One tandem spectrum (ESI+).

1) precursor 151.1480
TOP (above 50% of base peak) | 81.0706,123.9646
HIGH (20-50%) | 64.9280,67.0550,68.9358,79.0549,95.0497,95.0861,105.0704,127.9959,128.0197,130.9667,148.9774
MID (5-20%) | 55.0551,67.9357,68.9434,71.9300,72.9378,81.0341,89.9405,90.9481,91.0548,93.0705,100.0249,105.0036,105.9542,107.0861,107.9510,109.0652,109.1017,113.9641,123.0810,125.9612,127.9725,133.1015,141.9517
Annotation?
The ion is C11H19+. A better scan would help confirm this. Much of the strong signal is not assigned to this ion. Elutes at 0.2 min.

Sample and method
Sample origin: Mus musculus
Instrument: Q Exactive Plus
Sample: extract: methanol-water then dichloromethane-methanol; method: C8 reverse phase, positive polarity, ddMS2, Q Exactive Plus; health: influenza; material: lung tissue; treatment: influenza A virus infection; latitude and longitude as deposited: 35.19 N, 97.44 W
Study: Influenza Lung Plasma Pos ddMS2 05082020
